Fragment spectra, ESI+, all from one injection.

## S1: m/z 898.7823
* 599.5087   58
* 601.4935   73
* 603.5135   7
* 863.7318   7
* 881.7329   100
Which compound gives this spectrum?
The ion is C57H104NO6+. A better scan would help confirm this. Much of the strong signal is not assigned to this ion. Elutes at 27.2 min.

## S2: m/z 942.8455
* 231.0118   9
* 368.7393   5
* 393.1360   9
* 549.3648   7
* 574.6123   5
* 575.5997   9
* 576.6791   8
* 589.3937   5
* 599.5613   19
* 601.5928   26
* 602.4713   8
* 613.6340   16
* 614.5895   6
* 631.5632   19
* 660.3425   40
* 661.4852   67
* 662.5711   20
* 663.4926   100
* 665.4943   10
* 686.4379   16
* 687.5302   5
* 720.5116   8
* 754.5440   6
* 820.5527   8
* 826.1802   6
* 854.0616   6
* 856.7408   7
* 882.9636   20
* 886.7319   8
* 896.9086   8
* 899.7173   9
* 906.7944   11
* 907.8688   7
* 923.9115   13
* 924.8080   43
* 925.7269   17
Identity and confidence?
Tentative composition C60H112NO6+. Elutes at 27.2 min.

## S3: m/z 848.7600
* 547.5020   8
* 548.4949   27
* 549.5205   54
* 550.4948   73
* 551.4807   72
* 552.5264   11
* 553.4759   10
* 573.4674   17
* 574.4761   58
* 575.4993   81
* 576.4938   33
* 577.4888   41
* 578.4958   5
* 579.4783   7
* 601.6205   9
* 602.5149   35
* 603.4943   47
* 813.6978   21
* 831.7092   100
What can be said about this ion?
Tentative composition C53H100NO6+. What was isolated is the M+2 isotope of that ion. Elutes at 27.2 min.

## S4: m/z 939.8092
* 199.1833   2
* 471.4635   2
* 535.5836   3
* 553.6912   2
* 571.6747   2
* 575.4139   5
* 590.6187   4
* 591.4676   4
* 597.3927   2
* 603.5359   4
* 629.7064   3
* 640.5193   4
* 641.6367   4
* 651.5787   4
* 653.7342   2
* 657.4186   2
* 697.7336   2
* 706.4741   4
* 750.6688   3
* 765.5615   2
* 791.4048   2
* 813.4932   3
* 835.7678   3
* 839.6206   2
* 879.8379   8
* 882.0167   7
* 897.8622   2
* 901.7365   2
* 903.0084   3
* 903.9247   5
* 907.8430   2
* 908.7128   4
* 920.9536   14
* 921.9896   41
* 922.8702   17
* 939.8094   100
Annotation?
Tentative composition C59H107N2O6+. This ion alone may not settle the call. Elutes at 27.3 min.

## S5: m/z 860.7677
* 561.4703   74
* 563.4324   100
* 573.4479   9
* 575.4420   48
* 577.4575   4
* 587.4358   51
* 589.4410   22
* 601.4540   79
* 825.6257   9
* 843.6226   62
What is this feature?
Tentative composition C54H102NO6+. A better scan would help confirm this. Much of the strong signal is not assigned to this ion. Elutes at 27.4 min.

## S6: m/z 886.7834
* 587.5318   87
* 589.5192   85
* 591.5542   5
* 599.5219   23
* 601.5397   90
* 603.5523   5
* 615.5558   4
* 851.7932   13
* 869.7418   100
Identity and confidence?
The ion is C56H104NO6+. A better scan would help confirm this. Elutes at 27.4 min.

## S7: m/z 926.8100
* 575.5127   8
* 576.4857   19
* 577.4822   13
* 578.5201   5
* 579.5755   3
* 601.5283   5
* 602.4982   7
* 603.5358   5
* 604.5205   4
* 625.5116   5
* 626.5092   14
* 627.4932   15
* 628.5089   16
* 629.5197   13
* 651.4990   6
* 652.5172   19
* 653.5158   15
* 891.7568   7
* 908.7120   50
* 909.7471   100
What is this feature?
Tentative composition C59H108NO6+. A better scan would help confirm this. Much of the strong signal is not assigned to this ion. Elutes at 27.4 min.

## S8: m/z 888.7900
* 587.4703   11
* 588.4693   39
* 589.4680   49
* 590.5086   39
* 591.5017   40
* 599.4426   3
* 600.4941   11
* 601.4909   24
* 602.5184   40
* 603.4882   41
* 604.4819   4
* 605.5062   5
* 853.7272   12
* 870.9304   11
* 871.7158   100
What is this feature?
Tentative composition C56H104NO6+. What was isolated is the M+2 isotope of that ion. Elutes at 27.4 min.

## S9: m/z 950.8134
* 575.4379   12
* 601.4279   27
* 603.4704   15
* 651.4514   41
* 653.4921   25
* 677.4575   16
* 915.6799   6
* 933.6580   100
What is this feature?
Tentative composition C61H108NO6+. Much of the strong signal is not assigned to this ion. Elutes at 27.4 min.

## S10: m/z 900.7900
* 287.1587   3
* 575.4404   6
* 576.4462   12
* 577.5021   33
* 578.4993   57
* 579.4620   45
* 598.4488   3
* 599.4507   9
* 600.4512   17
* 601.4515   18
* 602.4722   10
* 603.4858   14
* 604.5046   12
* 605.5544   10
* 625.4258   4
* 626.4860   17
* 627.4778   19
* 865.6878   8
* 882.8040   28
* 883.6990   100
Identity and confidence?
The ion is C57H104NO6+. What was isolated is the M+2 isotope of that ion. Elutes at 27.5 min.

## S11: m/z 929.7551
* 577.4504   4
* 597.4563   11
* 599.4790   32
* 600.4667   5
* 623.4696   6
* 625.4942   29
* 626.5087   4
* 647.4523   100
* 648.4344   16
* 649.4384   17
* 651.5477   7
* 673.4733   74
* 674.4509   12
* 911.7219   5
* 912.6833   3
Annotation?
The ion is C59H102NaO6+. A better scan would help confirm this. Elutes at 27.5 min.

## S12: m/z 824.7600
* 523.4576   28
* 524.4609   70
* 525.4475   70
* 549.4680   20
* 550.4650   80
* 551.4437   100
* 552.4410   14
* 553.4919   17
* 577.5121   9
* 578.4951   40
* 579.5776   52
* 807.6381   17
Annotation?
Tentative composition C51H100NO6+. What was isolated is the M+2 isotope of that ion. Elutes at 27.6 min.

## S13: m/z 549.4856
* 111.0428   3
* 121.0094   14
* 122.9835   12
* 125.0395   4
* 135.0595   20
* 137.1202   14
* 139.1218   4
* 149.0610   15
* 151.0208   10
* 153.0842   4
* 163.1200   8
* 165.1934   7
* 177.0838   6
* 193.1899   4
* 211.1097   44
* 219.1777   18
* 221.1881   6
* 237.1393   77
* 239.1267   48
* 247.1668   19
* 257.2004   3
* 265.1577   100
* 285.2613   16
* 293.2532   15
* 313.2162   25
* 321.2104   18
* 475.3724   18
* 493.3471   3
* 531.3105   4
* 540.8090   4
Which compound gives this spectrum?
The ion is C35H65O4+. A better scan would help confirm this. Elutes at 27.6 min.

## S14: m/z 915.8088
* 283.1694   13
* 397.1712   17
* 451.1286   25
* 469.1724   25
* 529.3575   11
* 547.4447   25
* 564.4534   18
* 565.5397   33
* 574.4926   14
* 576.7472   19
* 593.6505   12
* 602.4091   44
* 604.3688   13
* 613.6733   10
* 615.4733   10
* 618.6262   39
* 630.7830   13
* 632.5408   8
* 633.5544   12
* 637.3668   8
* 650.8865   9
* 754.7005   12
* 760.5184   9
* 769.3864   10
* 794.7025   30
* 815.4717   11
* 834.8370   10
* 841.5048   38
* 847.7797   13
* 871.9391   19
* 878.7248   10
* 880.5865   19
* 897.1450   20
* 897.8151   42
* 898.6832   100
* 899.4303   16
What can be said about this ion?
Tentative composition C57H107N2O6+. This ion alone may not settle the call. Elutes at 27.6 min.

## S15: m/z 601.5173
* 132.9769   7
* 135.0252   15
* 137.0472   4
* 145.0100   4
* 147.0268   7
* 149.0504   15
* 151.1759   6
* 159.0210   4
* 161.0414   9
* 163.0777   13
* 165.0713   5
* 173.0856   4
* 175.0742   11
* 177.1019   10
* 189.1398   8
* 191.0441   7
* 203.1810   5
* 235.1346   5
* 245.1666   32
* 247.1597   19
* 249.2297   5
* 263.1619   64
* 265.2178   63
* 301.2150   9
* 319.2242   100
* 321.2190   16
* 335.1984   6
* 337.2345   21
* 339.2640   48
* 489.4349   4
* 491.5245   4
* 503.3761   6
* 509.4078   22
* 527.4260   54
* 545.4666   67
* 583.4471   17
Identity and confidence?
Tentative composition C39H69O4+. A better scan would help confirm this. Elutes at 27.6 min.

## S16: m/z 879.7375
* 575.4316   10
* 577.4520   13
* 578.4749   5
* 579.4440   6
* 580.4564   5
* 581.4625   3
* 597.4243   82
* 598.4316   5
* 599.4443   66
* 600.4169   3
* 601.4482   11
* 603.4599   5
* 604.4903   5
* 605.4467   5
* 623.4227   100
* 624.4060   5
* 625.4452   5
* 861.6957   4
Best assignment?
The ion is C55H100NaO6+. A better scan would help confirm this. Much of the strong signal is not assigned to this ion. Elutes at 27.7 min.

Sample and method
Source: Homo sapiens
Mass spectrometer: LTQ Velos ETD
Preparation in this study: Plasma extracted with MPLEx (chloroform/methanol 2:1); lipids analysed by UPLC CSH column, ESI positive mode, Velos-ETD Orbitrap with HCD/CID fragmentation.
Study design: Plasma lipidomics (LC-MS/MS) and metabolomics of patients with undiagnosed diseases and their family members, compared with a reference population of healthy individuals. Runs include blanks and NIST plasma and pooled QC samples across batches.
Material: blood plasma
Method: LC-MS/MS lipidomics, positive mode
Clinical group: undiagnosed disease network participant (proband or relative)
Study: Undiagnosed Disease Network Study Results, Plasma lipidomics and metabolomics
